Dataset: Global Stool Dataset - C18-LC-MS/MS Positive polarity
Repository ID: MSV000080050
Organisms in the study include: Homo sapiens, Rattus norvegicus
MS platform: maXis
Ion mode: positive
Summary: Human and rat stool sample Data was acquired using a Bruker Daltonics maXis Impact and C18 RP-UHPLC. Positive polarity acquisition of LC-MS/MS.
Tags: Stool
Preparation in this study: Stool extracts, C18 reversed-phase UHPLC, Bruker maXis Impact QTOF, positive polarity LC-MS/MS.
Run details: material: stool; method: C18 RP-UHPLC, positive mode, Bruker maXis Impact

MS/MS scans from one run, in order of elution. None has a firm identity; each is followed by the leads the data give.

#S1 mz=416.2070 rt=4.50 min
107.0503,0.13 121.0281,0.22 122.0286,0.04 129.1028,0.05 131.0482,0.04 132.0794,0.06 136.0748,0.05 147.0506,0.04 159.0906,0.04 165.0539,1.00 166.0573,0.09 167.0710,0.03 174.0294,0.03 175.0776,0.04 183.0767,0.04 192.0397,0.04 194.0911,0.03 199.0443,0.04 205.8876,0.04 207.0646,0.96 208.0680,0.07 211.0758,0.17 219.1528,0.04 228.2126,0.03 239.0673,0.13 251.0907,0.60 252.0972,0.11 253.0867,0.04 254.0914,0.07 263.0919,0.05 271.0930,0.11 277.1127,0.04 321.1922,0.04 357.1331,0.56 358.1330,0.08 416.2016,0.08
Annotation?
Ion formula probably C23H30NO6+. (p = 0.55).
Peak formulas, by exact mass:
  121.0281: C7H5O2+
  132.0794: C9H10N+
  136.0748: C8H10NO+
  165.0539: C9H9O3+
  207.0646: C11H11O4+
  211.0758: C14H11O2+
  251.0907: C13H15O5+
  252.0972: C13H16O5+•
  263.0919: C14H15O5+
  357.1331: C20H21O6+ (C3H9N lost)
  416.2016: C23H30NO6+ precursor

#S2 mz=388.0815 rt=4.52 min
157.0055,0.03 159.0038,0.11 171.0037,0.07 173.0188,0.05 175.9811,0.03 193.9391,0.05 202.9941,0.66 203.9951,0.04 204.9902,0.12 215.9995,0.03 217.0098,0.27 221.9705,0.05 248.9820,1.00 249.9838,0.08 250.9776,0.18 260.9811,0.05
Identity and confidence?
Formula candidates: C14H18N3O8S+, score 0.12.

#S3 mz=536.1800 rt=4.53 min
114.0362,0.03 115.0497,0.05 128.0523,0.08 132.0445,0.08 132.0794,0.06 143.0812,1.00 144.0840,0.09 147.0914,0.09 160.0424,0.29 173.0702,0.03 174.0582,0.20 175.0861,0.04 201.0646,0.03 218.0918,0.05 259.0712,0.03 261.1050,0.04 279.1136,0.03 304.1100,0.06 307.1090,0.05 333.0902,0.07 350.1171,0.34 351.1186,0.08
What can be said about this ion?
Tentatively CCN1CCN(C(=O)NC(C(=O)NC(C(=O)O)C2NC(C(=O)O)C(C)(C)S2)c2ccccc2)C(=O)C1=O or a related isomer (C23H29N5O8S, [M+H]+). (p = 0.69).
Peak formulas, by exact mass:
  115.0497: C4H7N2O2+
  128.0523: C6H10NS+
  132.0445: C8H6NO+
  132.0794: C9H10N+
  143.0812: C6H11N2O2+
  147.0914: C9H11N2+
  160.0424: C6H10NO2S+
  174.0582: C7H12NO2S+
  218.0918: C11H12N3O2+
  304.1100: C15H18N3O2S+
  333.0902: C16H17N2O4S+
Possible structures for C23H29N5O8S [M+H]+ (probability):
  CCN1CCN(C(=O)NC(C(=O)NC(C(=O)O)C2NC(C(=O)O)C(C)(C)S2)c2ccccc2)C(=O)C1=O, p=0.69
  not listed, p=0.31

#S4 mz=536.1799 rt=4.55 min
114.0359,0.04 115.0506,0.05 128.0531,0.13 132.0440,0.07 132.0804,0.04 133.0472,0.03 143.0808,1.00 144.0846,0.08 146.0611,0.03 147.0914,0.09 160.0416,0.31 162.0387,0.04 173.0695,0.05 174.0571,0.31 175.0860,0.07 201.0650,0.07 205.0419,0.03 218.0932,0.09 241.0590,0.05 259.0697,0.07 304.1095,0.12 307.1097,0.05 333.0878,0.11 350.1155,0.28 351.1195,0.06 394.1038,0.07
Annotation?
Tentatively CCN1CCN(C(=O)NC(C(=O)NC(C(=O)O)C2NC(C(=O)O)C(C)(C)S2)c2ccccc2)C(=O)C1=O or a related isomer (C23H29N5O8S, [M+H]+). Likely class: Carboxylic acids and derivatives. (p = 0.68).
Peak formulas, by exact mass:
  114.0359: C5H8NS+
  115.0506: C4H7N2O2+
  128.0531: C6H10NS+
  132.0440: C8H6NO+
  132.0804: C9H10N+
  143.0808: C6H11N2O2+
  147.0914: C9H11N2+
  160.0416: C6H10NO2S+
  173.0695: C10H9N2O+
  174.0571: C7H12NO2S+
  175.0860: C10H11N2O+
  304.1095: C15H18N3O2S+
  307.1097: C15H19N2O3S+
  350.1155: C16H20N3O4S+
Possible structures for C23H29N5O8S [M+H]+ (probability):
  CCN1CCN(C(=O)NC(C(=O)NC(C(=O)O)C2NC(C(=O)O)C(C)(C)S2)c2ccccc2)C(=O)C1=O, p=0.68
  not listed, p=0.32

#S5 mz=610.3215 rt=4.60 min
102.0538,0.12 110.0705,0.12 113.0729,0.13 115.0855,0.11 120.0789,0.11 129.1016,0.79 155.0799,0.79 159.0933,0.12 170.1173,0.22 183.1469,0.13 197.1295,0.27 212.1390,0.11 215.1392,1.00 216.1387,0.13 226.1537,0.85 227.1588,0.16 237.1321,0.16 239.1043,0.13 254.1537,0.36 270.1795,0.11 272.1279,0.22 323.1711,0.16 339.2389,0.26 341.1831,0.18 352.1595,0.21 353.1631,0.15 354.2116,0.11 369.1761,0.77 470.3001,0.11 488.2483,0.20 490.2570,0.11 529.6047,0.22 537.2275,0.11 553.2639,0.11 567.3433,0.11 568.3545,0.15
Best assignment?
By mass alone: 115.0855 C5H11N2O+, 110.0705 C5H8N3+, 102.0538 C4H8NO2+.

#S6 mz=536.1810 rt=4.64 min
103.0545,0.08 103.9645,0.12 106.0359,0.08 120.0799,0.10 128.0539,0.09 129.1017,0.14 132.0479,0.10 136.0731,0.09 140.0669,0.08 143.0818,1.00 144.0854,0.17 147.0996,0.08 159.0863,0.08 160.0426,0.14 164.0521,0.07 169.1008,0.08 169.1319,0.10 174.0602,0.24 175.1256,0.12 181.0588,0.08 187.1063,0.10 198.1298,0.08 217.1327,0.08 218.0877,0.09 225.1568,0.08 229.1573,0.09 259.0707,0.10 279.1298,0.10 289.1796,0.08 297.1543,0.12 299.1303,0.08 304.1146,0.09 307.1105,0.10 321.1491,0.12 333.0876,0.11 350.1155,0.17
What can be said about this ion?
[M+H]+ of C23H29N5O8S; probably CCN1CCN(C(=O)NC(C(=O)NC(C(=O)O)C2NC(C(=O)O)C(C)(C)S2)c2ccccc2)C(=O)C1=O or a near isomer. Likely class: Carboxylic acids and derivatives. (p = 0.70).
Peak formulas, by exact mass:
  103.0545: C8H7+
  120.0799: C8H10N+
  129.1017: C6H13N2O+
  132.0479: C5H10NOS+
  143.0818: C6H11N2O2+
  159.0863: C5H11N4O2+
  160.0426: C6H10NO2S+
  164.0521: C9H10NS+
  169.1008: C13H13+
  175.1256: C8H19N2S+
  187.1063: C8H15N2O3+
  198.1298: C11H20NS+
  217.1327: C13H17N2O+
  218.0877: C6H12N5O4+
  229.1573: C16H21O+
  279.1298: C9H19N4O6+
  289.1796: C18H25O3+
  307.1105: C15H19N2O3S+
  350.1155: C16H20N3O4S+
Possible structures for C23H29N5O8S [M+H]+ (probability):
  CCN1CCN(C(=O)NC(C(=O)NC(C(=O)O)C2NC(C(=O)O)C(C)(C)S2)c2ccccc2)C(=O)C1=O, p=0.70
  not listed, p=0.30

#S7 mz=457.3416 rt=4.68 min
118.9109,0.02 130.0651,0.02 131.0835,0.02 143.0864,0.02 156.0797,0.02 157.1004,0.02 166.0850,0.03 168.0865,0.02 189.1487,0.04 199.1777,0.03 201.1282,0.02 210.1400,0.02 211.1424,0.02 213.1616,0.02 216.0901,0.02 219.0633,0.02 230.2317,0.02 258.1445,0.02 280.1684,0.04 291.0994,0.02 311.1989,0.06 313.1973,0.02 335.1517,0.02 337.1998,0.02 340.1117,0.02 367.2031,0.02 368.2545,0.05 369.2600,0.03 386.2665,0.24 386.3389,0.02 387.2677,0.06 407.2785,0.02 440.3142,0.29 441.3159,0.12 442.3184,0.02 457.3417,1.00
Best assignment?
Ion formula probably C28H45N2O3+. (p = 0.79).
Peak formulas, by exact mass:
  130.0651: C9H8N+
  156.0797: C11H10N+
  157.1004: C12H13+
  166.0850: C9H12NO2+
  189.1487: C10H21O3+
  211.1424: C11H19N2O2+
  311.1989: C21H27O2+
  386.2665: C24H36NO3+ (C4H9N lost)
  386.3389: C26H44NO+ (C2HNO2 lost)
  440.3142: C28H42NO3+ (NH3 lost)
  457.3417: C28H45N2O3+ precursor

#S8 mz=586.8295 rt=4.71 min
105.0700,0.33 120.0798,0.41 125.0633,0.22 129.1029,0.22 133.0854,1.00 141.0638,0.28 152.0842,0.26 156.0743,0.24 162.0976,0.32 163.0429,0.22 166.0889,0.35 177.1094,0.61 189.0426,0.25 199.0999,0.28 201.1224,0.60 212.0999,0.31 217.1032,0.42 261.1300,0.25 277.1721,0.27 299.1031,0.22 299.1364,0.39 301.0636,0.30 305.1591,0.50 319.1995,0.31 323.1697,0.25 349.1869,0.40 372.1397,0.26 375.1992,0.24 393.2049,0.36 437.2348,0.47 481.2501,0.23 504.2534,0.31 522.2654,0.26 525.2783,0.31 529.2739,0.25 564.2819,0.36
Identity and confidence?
By mass alone: 129.1029 C6H13N2O+, 120.0798 C8H10N+, 105.0700 C8H9+.

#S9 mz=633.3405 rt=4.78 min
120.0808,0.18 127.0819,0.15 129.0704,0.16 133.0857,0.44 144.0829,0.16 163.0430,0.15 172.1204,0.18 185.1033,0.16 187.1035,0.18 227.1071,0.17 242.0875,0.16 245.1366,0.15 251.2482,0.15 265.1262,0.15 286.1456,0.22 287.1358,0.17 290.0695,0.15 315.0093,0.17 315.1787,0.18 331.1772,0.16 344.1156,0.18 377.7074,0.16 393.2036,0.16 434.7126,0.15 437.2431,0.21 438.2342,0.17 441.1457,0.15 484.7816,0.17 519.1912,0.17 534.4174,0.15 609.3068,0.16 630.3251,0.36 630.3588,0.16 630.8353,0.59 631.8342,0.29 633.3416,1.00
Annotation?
By mass alone: 129.0704 C10H9+, 120.0808 C8H10N+.

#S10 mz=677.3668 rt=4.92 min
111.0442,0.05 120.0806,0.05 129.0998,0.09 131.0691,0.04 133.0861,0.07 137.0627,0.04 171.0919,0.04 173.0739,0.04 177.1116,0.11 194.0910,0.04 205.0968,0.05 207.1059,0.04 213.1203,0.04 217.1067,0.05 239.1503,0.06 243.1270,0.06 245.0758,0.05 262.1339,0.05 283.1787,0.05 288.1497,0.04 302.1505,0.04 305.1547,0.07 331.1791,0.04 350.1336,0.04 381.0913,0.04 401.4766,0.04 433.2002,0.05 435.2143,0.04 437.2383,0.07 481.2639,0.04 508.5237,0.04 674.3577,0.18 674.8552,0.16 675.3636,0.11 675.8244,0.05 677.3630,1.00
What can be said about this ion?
By mass alone: 133.0861 C6H13O3+, 120.0806 C8H10N+, 111.0442 C6H7O2+.

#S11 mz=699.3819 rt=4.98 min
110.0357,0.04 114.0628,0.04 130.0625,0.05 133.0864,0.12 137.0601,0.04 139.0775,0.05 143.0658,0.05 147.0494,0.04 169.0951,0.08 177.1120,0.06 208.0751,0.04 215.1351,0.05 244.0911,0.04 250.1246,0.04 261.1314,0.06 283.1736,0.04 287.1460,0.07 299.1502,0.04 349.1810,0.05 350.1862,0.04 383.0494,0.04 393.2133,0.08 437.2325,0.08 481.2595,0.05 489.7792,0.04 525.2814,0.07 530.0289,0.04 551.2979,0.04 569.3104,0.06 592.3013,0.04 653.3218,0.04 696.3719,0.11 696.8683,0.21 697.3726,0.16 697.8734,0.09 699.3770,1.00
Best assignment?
By mass alone: 137.0601 C8H9O2+, 133.0864 C6H13O3+.

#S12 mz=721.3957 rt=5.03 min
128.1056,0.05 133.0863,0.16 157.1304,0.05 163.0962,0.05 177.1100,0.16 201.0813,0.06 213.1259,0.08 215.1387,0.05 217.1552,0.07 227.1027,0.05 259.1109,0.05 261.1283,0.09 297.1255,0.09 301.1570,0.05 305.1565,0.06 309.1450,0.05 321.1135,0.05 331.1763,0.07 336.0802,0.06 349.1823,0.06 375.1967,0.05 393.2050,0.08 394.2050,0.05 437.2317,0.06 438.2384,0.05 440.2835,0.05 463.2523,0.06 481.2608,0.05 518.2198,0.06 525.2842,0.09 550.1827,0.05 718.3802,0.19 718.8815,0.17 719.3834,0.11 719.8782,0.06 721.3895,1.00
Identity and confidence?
Ion formula probably C43H53N4O6+. This scan alone may not settle the call. (p = 0.71).
Peak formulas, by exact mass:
  163.0962: C7H15O4+
  213.1259: C15H17O+
  215.1387: C10H19N2O3+
  217.1552: C10H21N2O3+
  227.1027: C10H15N2O4+
  259.1109: C19H15O+
  261.1283: C19H17O+
  297.1255: C22H17O+
  301.1570: C22H21O+
  309.1450: C15H21N2O5+
  321.1135: C21H13N4+
  331.1763: C17H23N4O3+
  349.1823: C26H23N+•
  394.2050: C27H26N2O+•
  438.2384: C25H32N3O4+
  440.2835: C30H36N2O+•
  463.2523: C23H35N4O6+
  518.2198: C33H30N2O4+•
  525.2842: C32H37N4O3+

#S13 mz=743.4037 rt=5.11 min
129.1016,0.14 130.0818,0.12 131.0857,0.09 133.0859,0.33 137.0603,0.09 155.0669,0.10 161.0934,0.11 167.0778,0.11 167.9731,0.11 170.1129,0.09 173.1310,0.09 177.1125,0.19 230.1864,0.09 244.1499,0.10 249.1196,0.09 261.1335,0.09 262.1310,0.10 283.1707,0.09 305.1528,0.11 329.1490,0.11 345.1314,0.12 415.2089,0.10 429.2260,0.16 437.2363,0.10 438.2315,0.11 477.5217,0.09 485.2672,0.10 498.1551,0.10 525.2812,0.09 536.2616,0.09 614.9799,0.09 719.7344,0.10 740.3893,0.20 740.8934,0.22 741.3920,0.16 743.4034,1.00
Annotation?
By mass alone: 137.0603 C8H9O2+, 133.0859 C6H13O3+, 131.0857 C10H11+.

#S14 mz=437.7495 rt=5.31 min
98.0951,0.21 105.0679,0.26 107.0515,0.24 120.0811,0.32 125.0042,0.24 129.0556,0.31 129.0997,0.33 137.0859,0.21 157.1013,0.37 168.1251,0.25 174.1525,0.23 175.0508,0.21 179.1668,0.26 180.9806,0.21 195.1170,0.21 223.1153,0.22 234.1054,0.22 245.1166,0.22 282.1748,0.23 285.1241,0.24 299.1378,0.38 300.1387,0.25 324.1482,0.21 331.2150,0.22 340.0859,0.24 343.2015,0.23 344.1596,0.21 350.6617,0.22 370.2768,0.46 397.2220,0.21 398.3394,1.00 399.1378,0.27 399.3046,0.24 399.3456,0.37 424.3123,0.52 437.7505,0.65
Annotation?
By mass alone: 157.1013 C12H13+, 120.0811 C8H10N+, 98.0951 C6H12N+.

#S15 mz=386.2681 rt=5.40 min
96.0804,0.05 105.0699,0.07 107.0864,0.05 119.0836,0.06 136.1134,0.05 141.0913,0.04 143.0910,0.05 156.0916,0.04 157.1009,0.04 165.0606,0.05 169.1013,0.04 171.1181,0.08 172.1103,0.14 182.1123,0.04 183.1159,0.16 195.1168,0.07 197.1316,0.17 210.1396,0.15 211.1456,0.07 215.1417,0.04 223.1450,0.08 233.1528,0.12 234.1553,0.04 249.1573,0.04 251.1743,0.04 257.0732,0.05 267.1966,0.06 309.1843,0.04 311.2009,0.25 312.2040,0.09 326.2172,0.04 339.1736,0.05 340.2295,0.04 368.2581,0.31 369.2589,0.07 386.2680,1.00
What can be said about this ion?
Ion formula probably C24H36NO3+. (p = 0.53).
Peak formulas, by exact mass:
  96.0804: C6H10N+
  105.0699: C8H9+
  141.0913: C8H13O2+
  157.1009: C12H13+
  169.1013: C13H13+
  183.1159: C14H15+
  195.1168: C15H15+
  197.1316: C15H17+
  210.1396: C16H18+•
  215.1417: C15H19O+
  233.1528: C15H21O2+
  267.1966: C19H25N+•
  309.1843: C21H25O2+ (C3H11NO lost)
  311.2009: C21H27O2+ (C3H9NO lost)
  368.2581: C24H34NO2+ (H2O lost)
  386.2680: C24H36NO3+ precursor

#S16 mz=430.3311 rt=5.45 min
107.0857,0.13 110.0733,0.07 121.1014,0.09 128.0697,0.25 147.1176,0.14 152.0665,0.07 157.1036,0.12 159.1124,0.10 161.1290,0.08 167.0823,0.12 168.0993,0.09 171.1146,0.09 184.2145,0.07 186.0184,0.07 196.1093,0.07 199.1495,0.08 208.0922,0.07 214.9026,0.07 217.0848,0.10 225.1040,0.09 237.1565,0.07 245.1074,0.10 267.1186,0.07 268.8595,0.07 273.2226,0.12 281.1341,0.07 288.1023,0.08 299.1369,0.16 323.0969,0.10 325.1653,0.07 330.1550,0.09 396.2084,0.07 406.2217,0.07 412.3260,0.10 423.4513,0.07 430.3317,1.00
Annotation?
The ion is C27H44NO3+.
